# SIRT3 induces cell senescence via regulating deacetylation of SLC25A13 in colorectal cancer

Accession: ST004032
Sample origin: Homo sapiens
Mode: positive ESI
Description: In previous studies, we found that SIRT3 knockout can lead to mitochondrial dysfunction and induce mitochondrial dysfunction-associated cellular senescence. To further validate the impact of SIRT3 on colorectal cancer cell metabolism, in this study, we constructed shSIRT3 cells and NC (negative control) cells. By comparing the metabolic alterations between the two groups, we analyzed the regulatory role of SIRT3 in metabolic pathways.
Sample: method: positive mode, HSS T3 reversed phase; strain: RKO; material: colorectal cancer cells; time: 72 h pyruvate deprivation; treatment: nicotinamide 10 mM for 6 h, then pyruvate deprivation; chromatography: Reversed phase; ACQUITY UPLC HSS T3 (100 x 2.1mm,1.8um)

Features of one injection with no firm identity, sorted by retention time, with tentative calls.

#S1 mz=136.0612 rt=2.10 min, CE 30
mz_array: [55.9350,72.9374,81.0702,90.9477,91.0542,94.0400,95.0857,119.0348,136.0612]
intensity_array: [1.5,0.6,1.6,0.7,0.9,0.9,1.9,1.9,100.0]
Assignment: Tentative composition C5H6N5+. Possibly formed in the source.

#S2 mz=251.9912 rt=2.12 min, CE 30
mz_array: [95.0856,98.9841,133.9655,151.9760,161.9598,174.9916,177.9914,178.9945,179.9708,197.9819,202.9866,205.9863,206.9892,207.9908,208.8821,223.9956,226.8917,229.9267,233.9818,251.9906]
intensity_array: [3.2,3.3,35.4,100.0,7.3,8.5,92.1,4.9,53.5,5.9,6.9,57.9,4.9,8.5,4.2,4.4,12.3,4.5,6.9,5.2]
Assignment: Reads as inorganic or metal-containing ion.

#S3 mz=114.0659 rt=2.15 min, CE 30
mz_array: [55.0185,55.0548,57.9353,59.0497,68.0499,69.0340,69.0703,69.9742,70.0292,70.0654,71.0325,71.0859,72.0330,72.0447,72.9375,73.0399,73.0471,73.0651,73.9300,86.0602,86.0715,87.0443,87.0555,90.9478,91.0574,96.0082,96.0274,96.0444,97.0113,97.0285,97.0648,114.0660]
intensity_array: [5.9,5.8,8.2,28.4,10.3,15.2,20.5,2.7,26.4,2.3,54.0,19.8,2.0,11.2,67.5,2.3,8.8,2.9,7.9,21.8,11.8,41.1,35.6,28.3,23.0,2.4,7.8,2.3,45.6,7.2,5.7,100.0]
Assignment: Tentative composition C4H8N3O+. The spectrum may be mixed.

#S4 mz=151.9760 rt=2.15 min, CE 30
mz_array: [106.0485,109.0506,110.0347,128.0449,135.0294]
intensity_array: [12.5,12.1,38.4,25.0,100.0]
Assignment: No confident formula. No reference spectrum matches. The spectrum may be mixed.

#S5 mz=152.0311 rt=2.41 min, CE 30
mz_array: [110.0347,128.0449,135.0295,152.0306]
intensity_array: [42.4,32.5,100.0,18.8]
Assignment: Tentative composition C5H7NNaO3+. Another ion of the same compound would help confirm this. The spectrum may be mixed.

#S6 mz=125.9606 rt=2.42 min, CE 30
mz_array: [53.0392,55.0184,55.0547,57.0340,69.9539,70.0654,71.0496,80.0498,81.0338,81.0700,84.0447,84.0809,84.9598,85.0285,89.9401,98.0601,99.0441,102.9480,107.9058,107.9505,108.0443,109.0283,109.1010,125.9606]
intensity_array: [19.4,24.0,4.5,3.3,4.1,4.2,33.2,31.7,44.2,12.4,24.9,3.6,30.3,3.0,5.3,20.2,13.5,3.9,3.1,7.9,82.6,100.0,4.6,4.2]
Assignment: No confident formula. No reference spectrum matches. The spectrum may be mixed.

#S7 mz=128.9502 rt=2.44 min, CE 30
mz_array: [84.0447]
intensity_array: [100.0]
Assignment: Tentative composition C2H3Cl2O2+. This spectrum alone may not be enough to confirm it. Much of the strong signal is not assigned to this ion. The spectrum may be mixed.

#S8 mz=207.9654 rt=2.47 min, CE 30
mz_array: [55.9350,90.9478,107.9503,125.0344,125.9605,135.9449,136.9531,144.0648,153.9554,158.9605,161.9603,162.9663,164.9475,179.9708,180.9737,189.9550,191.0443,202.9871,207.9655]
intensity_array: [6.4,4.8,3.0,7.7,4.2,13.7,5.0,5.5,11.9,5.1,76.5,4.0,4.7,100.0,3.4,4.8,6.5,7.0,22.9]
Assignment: Reads as inorganic or metal-containing ion.

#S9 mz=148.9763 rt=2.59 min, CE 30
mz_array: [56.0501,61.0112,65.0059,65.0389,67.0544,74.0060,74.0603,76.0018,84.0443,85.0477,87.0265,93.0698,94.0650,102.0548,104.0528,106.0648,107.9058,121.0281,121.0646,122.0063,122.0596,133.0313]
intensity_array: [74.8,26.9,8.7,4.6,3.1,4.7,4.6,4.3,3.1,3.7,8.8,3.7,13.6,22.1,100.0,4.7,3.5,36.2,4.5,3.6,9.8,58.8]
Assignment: No confident formula. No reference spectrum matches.

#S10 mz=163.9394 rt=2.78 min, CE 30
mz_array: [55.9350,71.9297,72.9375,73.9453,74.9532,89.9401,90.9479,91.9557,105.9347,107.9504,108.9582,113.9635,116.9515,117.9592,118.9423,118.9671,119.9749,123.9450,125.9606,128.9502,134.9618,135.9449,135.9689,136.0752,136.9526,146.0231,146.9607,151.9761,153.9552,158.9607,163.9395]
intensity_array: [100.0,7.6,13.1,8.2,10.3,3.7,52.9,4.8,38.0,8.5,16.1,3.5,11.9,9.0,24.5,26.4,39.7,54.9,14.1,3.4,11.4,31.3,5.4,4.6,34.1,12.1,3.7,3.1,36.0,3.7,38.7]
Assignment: Reads as inorganic or metal-containing ion.

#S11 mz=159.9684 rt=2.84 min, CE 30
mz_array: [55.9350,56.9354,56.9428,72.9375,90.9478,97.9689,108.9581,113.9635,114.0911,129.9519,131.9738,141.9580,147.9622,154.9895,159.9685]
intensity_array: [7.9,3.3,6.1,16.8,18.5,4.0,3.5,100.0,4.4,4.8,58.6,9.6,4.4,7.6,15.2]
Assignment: Reads as inorganic or metal-containing ion.

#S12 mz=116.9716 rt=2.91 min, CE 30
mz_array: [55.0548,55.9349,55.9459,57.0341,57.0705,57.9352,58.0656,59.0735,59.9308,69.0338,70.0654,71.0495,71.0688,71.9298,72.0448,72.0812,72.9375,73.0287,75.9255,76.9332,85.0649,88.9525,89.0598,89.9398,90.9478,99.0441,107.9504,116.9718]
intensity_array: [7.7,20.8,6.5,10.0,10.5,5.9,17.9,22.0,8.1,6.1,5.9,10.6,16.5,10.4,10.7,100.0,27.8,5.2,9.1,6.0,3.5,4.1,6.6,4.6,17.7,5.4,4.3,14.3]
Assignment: No confident formula. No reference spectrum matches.

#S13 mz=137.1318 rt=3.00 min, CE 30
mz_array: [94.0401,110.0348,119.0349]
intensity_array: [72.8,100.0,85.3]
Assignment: Tentative composition C10H17+. Possibly formed in the source. The spectrum may be mixed.

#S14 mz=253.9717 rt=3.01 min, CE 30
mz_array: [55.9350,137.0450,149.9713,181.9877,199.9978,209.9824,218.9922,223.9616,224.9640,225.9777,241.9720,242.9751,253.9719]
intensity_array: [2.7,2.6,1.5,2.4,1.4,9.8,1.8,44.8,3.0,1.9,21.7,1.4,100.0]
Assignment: Neutral losses: CH2O to 223.9616, CO2 to 209.9824. Formula candidates: C6H6Cl2N3O4+ (score 0.32, explains 67%); C4H6N3O6P2+ (score 0.18, explains 64%). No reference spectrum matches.

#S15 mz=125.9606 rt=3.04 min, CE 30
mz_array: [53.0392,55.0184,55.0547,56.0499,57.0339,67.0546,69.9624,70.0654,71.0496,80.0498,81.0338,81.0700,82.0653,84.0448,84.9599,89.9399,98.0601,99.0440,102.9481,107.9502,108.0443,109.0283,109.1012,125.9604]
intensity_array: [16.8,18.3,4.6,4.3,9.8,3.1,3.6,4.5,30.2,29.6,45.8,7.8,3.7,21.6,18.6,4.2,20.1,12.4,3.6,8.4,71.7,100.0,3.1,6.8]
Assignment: No confident formula. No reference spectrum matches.

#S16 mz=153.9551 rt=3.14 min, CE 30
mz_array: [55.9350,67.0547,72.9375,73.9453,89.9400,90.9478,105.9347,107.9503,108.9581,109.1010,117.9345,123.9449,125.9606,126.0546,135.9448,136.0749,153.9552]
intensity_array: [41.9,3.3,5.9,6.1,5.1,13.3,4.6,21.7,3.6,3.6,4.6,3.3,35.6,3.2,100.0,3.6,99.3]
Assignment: Likely iron adduct ion: FeC2H5NO2Na+.
